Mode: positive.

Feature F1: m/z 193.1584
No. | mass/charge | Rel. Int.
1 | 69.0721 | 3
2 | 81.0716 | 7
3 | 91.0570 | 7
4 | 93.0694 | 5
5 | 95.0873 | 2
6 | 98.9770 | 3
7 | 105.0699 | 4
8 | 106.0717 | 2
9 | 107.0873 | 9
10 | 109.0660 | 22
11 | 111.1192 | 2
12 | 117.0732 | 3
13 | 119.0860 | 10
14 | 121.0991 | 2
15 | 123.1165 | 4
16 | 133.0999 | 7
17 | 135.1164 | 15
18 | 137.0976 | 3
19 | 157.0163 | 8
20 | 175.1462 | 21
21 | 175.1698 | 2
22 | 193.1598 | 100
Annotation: Ion formula C13H21O+; adduct and structure open. This scan alone may not settle the call. Retention time: 2.8 min.

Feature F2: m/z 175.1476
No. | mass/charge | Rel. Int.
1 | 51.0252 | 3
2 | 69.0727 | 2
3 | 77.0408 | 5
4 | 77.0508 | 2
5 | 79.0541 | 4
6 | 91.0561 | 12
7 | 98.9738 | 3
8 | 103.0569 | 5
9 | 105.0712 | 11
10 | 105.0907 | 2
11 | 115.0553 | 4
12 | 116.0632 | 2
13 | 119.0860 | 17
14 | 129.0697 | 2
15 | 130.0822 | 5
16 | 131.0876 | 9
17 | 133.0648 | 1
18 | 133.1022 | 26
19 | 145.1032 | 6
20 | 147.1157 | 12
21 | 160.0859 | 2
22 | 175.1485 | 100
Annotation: Ion formula C13H19+; adduct and structure open. This scan alone may not settle the call. Retention time: 2.6 min.

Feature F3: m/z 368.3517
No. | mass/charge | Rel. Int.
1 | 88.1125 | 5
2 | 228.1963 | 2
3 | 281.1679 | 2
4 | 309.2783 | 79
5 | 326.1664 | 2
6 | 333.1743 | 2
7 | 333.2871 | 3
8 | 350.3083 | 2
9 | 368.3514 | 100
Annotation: Ion formula probably C23H46NO2+. Estimated probability 0.50. Retention time: 3.0 min.
Peaks:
88.1125 C5H14N+
309.2783 C20H37O2+ (loss of C3H9N)
368.3514 precursor

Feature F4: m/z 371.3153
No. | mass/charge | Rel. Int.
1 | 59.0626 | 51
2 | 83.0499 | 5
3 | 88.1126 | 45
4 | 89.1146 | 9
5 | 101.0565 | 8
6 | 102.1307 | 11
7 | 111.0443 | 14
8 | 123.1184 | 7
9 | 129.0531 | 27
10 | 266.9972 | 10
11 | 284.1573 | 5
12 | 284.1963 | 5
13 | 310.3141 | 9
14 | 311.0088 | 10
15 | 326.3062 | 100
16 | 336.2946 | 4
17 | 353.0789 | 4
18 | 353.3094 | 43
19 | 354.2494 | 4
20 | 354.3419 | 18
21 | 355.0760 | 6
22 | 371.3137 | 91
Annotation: Ion formula probably C22H43O4+. Another ion of the same compound would help confirm this. Retention time: 2.9 min.

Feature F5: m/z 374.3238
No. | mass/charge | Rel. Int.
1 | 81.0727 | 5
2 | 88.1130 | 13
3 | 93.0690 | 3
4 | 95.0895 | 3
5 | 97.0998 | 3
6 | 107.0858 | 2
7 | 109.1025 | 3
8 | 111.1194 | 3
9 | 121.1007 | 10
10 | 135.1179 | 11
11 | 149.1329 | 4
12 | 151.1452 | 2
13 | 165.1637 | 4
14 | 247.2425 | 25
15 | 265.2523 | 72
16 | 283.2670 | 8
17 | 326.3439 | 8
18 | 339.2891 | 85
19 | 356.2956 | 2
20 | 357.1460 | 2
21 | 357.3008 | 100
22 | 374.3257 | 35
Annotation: Probably MG 18:1, C21H40O4, as [M+NH4]+. Estimated probability 0.90. Retention time: 2.9 min.
Peaks:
121.1007 C9H13+
135.1179 C10H15+
149.1329 C11H17+
165.1637 C12H21+
247.2425 C18H31+
265.2523 C18H33O+
339.2891 C21H39O3+ (loss of H2O + NH3)
357.3008 C21H41O4+ (loss of NH3)
374.3257 precursor

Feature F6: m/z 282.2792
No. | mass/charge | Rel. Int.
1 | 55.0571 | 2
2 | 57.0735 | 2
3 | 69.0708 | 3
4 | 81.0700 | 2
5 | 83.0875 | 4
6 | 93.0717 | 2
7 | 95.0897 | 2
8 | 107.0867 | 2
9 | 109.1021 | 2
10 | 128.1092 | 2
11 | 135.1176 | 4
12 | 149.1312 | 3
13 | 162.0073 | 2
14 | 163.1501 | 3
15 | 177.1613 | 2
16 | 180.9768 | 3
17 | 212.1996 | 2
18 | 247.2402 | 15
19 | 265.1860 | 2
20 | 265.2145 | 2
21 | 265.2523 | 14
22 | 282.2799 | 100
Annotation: Ion formula C18H36NO+; adduct and structure open. Retention time: 2.7 min.

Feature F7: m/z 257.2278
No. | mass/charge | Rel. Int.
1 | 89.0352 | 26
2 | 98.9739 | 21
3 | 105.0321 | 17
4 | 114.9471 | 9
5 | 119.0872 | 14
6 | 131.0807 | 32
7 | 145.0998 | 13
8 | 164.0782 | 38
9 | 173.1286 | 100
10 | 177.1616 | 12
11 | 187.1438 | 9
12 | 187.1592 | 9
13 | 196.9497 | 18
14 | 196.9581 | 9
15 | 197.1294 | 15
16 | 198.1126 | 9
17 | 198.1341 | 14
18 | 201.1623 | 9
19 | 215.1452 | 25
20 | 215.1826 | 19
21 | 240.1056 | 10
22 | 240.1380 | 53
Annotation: Formula: undetermined. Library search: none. Retention time: 2.6 min.

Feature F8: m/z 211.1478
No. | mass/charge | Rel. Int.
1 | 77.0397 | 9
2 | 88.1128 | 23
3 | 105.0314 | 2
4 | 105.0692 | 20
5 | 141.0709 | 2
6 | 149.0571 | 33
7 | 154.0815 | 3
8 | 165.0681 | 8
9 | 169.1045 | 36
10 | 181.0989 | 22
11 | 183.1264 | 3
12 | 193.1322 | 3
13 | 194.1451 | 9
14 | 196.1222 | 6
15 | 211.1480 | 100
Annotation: Ion formula probably C16H19+. The call may need more than this one scan. Retention time: 2.7 min.

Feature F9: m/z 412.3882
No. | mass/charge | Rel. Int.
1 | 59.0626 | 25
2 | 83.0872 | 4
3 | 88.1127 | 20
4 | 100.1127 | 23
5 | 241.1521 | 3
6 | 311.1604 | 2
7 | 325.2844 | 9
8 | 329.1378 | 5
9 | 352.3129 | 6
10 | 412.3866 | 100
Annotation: By mass alone: 100.1127 C6H14N+, 88.1127 C5H14N+. Formula: undetermined. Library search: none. Retention time: 2.6 min.

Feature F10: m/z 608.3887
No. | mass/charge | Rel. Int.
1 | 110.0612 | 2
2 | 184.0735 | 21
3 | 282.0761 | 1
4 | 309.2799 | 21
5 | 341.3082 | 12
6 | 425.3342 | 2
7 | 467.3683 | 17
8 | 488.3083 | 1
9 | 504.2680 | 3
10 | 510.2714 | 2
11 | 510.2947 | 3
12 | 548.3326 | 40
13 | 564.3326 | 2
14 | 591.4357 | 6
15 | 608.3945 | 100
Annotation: Ion formula probably C30H59NO9P+. This scan alone may not settle the call. Estimated probability 0.80. Retention time: 2.9 min.
Peaks:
110.0612 C6H8NO+
184.0735 C5H15NO4P+
309.2799 C20H37O2+
467.3683 C28H52O3P+
548.3326 C27H51NO8P+ (loss of C3H8O)
564.3326 C27H51NO9P+ (loss of C3H8)
608.3945 precursor

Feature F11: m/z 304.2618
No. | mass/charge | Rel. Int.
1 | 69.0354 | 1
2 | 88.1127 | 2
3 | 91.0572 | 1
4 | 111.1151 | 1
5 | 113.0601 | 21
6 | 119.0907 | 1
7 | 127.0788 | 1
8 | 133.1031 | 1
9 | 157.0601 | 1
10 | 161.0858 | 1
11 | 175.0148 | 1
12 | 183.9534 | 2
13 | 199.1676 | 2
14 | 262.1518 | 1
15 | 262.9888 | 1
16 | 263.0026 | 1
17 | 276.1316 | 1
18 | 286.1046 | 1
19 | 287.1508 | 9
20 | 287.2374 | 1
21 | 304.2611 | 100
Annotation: Ion formula C18H35NNaO+; adduct and structure open. Another ion of the same compound would help confirm this. Retention time: 2.7 min.

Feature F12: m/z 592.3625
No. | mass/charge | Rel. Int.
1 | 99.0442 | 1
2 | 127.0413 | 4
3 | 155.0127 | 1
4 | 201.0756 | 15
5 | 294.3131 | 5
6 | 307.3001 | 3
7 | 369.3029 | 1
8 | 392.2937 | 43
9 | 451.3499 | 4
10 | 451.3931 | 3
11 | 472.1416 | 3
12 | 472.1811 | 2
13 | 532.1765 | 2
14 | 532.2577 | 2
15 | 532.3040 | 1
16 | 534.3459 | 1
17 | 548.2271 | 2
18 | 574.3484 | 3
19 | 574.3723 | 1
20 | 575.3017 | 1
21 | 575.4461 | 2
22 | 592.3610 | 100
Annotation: Tentative formulas, best first: C29H55NO9P+ (59% of fragment height). Top candidate: [M+H]+ of C29H54NO9P. Under C29H55NO9P+: fragment formulas: 574.3484 C29H53NO8P+, 307.3001 C21H39O+, 201.0756 C9H13O5+. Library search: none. Retention time: 3.0 min.

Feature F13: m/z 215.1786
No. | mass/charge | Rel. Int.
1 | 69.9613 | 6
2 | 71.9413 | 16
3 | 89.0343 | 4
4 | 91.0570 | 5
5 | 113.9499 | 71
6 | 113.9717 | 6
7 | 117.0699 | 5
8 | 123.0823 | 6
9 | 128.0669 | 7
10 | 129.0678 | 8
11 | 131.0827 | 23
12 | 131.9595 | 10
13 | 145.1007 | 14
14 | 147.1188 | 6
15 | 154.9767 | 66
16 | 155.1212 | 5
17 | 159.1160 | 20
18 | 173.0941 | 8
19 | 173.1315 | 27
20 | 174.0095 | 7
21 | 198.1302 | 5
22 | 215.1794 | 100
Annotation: Ion formula probably C16H23+. The call may need more than this one scan. Retention time: 2.6 min.

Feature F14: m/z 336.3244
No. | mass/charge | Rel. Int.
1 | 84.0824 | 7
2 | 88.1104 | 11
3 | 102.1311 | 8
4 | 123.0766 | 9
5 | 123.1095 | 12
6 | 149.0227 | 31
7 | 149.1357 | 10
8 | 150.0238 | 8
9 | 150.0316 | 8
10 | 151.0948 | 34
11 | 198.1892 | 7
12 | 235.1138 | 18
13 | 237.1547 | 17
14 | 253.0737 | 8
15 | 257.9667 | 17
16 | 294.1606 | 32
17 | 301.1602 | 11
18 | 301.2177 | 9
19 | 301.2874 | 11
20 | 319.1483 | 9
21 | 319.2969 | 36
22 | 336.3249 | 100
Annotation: Ion formula probably C22H42NO+. This scan alone may not settle the call. Retention time: 2.7 min.

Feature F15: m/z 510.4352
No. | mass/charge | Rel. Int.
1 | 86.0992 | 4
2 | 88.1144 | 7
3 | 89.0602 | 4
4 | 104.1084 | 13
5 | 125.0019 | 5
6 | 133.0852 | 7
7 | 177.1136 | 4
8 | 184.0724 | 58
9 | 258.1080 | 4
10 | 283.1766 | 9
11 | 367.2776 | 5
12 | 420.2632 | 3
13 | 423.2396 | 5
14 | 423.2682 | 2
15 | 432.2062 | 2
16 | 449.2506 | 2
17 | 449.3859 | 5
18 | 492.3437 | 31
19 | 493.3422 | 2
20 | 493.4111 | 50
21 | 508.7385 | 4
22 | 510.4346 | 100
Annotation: Precursor loses NH3 to 493.4111. By mass alone: 89.0602 C4H9O2+. Formula: undetermined. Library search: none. Retention time: 3.0 min.

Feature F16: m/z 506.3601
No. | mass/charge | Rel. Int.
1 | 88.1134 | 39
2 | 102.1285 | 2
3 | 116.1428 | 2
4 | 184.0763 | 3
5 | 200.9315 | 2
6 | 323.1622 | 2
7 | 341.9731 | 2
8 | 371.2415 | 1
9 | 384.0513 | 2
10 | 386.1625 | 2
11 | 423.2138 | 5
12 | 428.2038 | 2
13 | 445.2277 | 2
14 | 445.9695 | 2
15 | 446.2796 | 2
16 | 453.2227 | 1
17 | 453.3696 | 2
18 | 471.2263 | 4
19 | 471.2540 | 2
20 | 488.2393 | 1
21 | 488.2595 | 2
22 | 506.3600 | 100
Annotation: Ion formula probably C26H53NO6P+. Retention time: 2.8 min.

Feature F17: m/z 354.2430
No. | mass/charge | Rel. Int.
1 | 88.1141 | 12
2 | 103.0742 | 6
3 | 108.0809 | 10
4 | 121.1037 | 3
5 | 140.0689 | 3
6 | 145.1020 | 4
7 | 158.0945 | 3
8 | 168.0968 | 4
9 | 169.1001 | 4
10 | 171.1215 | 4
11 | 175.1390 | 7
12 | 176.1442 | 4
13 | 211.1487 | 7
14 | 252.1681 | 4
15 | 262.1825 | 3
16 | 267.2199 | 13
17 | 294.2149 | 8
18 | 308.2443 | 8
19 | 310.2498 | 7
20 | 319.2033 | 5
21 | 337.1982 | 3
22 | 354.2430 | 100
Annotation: Ion formula probably C23H32NO2+. Retention time: 2.8 min.

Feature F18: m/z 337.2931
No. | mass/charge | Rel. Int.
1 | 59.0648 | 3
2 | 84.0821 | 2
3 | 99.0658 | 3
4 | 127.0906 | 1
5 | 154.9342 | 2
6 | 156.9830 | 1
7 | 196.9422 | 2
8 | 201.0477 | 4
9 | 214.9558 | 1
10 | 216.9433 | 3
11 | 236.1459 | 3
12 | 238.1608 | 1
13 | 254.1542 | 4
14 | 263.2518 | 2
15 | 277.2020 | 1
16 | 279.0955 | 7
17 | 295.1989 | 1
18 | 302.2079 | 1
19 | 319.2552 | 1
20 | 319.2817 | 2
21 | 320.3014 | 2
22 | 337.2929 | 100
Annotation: Precursor loses H2O to 319.2817. By mass alone: 99.0658 C3H7N4+. Formula: undetermined. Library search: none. Retention time: 2.6 min.

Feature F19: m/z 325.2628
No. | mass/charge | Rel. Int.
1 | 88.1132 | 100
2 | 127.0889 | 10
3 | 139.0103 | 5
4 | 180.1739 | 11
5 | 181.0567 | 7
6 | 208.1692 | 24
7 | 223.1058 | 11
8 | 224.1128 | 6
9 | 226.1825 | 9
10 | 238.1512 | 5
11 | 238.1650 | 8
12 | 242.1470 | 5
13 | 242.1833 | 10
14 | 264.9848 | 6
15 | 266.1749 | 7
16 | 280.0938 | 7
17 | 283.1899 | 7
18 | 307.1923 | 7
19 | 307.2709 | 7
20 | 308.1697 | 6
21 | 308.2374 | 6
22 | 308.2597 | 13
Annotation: By mass alone: 88.1132 C5H14N+. Tentative formulas, best first: C22H33N2+ (24% of fragment height). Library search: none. Retention time: 2.8 min.

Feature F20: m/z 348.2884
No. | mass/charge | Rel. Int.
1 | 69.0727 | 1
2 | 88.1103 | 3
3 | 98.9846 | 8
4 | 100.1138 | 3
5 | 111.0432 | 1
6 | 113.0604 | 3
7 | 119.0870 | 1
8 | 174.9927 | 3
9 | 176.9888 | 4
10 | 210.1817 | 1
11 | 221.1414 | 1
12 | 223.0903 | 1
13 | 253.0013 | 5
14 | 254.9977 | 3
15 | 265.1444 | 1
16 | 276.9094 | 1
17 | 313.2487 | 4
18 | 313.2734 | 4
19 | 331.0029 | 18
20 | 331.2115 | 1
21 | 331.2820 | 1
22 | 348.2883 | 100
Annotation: Ion formula C20H39NNaO2+; adduct and structure open. Another ion of the same compound would help confirm this. Retention time: 3.0 min.

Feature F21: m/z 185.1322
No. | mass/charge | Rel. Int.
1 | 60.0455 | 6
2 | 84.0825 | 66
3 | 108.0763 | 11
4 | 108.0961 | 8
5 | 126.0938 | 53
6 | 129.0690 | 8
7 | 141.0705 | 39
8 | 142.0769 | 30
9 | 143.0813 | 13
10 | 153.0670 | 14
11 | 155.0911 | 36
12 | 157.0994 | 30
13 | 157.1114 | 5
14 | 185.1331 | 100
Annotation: Precursor loses C4H8 to 129.0690. By mass alone: 141.0705 C11H9+. Formula: undetermined. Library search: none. Retention time: 2.7 min.

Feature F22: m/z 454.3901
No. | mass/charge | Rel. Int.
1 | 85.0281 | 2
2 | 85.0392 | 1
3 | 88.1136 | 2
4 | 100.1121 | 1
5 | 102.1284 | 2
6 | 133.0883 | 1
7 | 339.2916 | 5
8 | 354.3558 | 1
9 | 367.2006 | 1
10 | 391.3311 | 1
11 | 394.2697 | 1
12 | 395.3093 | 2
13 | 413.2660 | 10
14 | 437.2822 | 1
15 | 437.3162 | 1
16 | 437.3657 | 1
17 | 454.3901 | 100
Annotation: Precursor loses NH3 to 437.3657. By mass alone: 102.1284 C6H16N+, 100.1121 C6H14N+, 85.0392 C3H5N2O+, 85.0281 C4H5O2+. Formula: undetermined. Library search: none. Retention time: 2.6 min.

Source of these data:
Source: Mus musculus
Health: control
Genotype: db/m
Enos background: +/+
Material: retina
Project: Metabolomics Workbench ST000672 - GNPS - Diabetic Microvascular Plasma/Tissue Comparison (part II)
